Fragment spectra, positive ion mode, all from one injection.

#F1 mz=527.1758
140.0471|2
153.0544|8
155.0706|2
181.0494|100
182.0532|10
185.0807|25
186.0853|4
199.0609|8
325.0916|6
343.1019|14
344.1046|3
Tentatively COc1cc(C(=O)OCC2OC(Oc3cc(OC)c(OC)c(OC)c3)C(O)C(O)C2O)cc(OC)c1O or a related isomer (C24H30O13, [M+H]+). (p = 0.53). Retention time: 3.1 min.
Candidates for C24H30O13 [M+H]+, with the chance of each: COc1cc(C(=O)OCC2OC(Oc3cc(OC)c(OC)c(OC)c3)C(O)C(O)C2O)cc(OC)c1O: 0.12 | COc1cc(OC)c(OC2OC(COC(=O)c3cc(OC)c(O)c(OC)c3)C(O)C(O)C2O)c(OC)c1 (in silico): 0.04 | other: 0.84
Peaks: m/z 343.1019 C15H19O9+ | m/z 325.0916 C15H17O8+ | m/z 199.0609 C9H11O5+ | m/z 185.0807 C9H13O4+ | m/z 181.0494 C9H9O4+ | m/z 153.0544 C8H9O3+

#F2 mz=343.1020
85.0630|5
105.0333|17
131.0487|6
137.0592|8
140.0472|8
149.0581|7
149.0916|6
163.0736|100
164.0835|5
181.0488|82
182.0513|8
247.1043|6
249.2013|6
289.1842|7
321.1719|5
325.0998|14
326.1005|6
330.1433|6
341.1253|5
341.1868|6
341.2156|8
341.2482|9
Tentative composition C15H19O9+. A better scan would help confirm this. Much of the strong signal is not assigned to this ion. Retention time: 3.1 min.

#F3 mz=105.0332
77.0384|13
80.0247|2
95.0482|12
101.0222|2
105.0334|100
C7H5O+; most likely C7H4O as [M+H]+. No structure assigned. A better scan would help confirm this. (p = 0.70). Retention time: 3.1 min.
Candidates for C7H4O [M+H]+, with the chance of each: hept-1-en-3,5-diyn-1-one, CC#CC#CC=C=O: 0.08 | bicyclo[3.1.0]hexa-1,3,5-triene-2-carbaldehyde, O=Cc1ccc2cc1-2: 0.03 | other: 0.89
Peaks: m/z 105.0334 C7H5O+ precursor | m/z 80.0247 C5H4O+• | m/z 77.0384 C6H5+ loss of CO

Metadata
Sample origin: Homo sapiens
Instrument: maXis
Material: feces
Project: Danone fermentation study
